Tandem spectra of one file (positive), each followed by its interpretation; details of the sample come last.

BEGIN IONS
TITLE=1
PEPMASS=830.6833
121.0886 63
135.1157 73 C10H15+
139.1469 74 C10H19+
149.1310 54 C11H17+
159.1033 79 C8H15O3+
161.1343 131 C12H17+
175.1495 53 C13H19+
203.1789 60 C15H23+
239.2334 55
255.2130 61 C19H27+
257.2274 54 C19H29+
283.2394 74 C21H31+
297.2518 84
395.3647 999 C29H47+
396.3705 317
397.3722 114
401.2889 130 C22H41O6+
402.2916 68
END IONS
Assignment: Tentatively 16:0-Glc-Stigmasterol, CCCCCCCCCCCCCCCC(=O)OCC1OC(OC2CCC3(C)C(=CCC4C3CCC3(C)C(C(C)C=CC(CC)C(C)C)CCC43)C2)C(O)C(O)C1O or a related isomer (C51H88O7, [M+NH4]+). Likely class: Steroids and steroid derivatives. It comes off at 353 s. CE 20.
Structure candidates for C51H88O7 [M+NH4]+, most likely first: 16:0-Glc-Stigmasterol, CCCCCCCCCCCCCCCC(=O)OCC1OC(OC2CCC3(C)C(=CCC4C3CCC3(C)C(C(C)C=CC(CC)C(C)C)CCC43)C2)C(O)C(O)C1O, p=60% | CCCCCCCCCCCCCCCCC(=O)OCC1OC(OC2CCC3(C)C(=CCC4C3CCC3(C)C(C(C)C=CC(C)C(C)C)CCC43)C2)C(O)C(O)C1O, p=7% | none of these, p=33%

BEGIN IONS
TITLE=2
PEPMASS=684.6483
252.2703 85 C17H34N+
264.2587 139
264.2684 307 C18H34N+
265.2496 211 C18H33O+
282.2692 165
282.2831 607
283.2780 200
300.2895 175 C18H38NO2+
318.2985 113 C18H40NO3+
384.3722 56
630.5965 50
648.6370 221
649.6293 56
650.4390 48
666.6384 999 C42H84NO4+ (loss of H2O)
667.6454 415
668.6442 96
684.6509 285 C42H86NO5+ precursor
END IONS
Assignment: A weak lead: Cer 42:0;O4, C42H85NO5, [M+H]+. It comes off at 355 s. CE 20.

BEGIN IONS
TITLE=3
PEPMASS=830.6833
121.1035 149
135.1175 157 C10H15+
137.1321 157 C10H17+
139.1467 168 C10H19+
149.1333 242 C11H17+
159.1138 212
161.1298 189
191.1696 157
213.1646 146 C16H21+
239.2357 190 C16H31O+
257.2317 164
297.2579 309 C22H33+
395.3552 973
395.3736 999
396.3666 851 C28H46N+
397.3647 190 C25H49O3+
397.3887 174
401.2934 389
END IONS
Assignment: Best ion formula, uncertain: C51H92NO7+. Likely class: Steroids and steroid derivatives. It comes off at 354 s. CE 20.

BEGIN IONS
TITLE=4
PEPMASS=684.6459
252.2631 80
264.2675 354 C18H34N+
265.2553 148 C18H33O+
266.2536 39
270.2766 40
282.2791 650 C18H36NO+
283.2815 127
300.2840 235
301.2966 51
384.3885 45
630.6060 46 C38H80NO5+ (loss of C4H6)
648.6249 171 C42H82NO3+ (loss of 2 H2O)
649.6353 57
666.6346 999 C42H84NO4+ (loss of H2O)
667.5584 47
667.6419 411
668.6336 134
684.6464 298 C42H86NO5+ precursor
END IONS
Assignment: A weak lead: Cer 42:0;O4, C42H85NO5, [M+H]+. It comes off at 353 s. CE 20.

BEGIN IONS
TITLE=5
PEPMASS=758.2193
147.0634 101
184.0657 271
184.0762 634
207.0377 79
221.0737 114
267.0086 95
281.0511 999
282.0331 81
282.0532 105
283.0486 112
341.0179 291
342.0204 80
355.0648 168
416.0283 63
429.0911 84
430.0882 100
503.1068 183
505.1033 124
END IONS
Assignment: Likely siloxane background ion. A better scan would help confirm this. It comes off at 355 s. CE 20.

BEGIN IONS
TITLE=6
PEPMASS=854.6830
125.1285 47
139.1479 47 C10H19+
147.1181 70 C11H15+
184.0741 136 C12H10NO+
191.1772 178
255.2081 248 C19H27+
255.2247 50
261.2549 49 C19H33+
297.2605 65 C22H33+
311.2849 76
372.2596 47
395.3643 999 C29H47+
396.3743 376
397.3745 87
676.6403 100 C47H82NO+ (loss of C6H10O6)
677.6629 46 C48H85O+ (loss of C5H7NO6)
694.6705 232
854.6852 64 C53H92NO7+ precursor
END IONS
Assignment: Tentatively CCCCCC=CCC=CCCCCCCCC(=O)OCC1OC(OC2CCC3(C)C(=CCC4C3CCC3(C)C(C(C)C=CC(CC)C(C)C)CCC43)C2)C(O)C(O)C1O or a related isomer (C53H88O7, [M+NH4]+). Likely class: Steroids and steroid derivatives. It comes off at 353 s. CE 20.
Structure candidates for C53H88O7 [M+NH4]+, most likely first: CCCCCC=CCC=CCCCCCCCC(=O)OCC1OC(OC2CCC3(C)C(=CCC4C3CCC3(C)C(C(C)C=CC(CC)C(C)C)CCC43)C2)C(O)C(O)C1O, p=50% | CCCCCCC=CCC=CCCCCCCCC(=O)OCC1OC(OC2CCC3(C)C(=CCC4C3CCC3(C)C(C(C)C=CC(C)C(C)C)CCC43)C2)C(O)C(O)C1O, p=7% | none of these, p=43%

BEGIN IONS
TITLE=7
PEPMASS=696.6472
262.2174 53 C17H28NO+
262.2521 412 C18H32N+
263.2300 63
263.2535 71
280.2606 267 C18H34NO+
281.2579 43
298.2741 167 C18H36NO2+
398.3907 42
660.6260 239 C43H82NO3+ (loss of 2 H2O)
661.5969 52
661.6236 53
661.6564 73
662.6430 57
678.6367 999 C43H84NO4+ (loss of H2O)
679.6129 263
679.6462 418
680.6437 83
696.6503 589 C43H86NO5+ precursor
END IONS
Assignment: Ion C43H86NO5+, likely [M+H]+ of C43H85NO5; structure open. Likely class: Sphingolipids. It comes off at 355 s. CE 20.

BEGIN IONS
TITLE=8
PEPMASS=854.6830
135.1174 128 C10H15+
139.1485 204 C10H19+
149.1312 149 C11H17+
184.0715 160
184.0800 203 C5H14NO6+
255.2091 348 C19H27+
263.2352 128 C18H31O+
297.2436 131 C18H33O3+
311.2751 149 C23H35+
353.2402 151
389.2733 225
395.3658 999 C29H47+
396.3639 458 C28H46N+
397.3778 673
397.3973 247
676.6329 168 C47H82NO+ (loss of C6H10O6)
676.6707 167 C48H86N+ (loss of C5H6O7)
694.6630 326
END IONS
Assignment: Best ion formula, uncertain: C53H92NO7+. It comes off at 353 s. CE 20.

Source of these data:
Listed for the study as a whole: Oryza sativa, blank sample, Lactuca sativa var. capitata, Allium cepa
Mass spectrometer: Waters Xevo G2 Q-Tof
Run details: tissue: leaf, stem; organism: Stevia rebaudiana; growth med: soil (promix and vermiculite)
Dataset: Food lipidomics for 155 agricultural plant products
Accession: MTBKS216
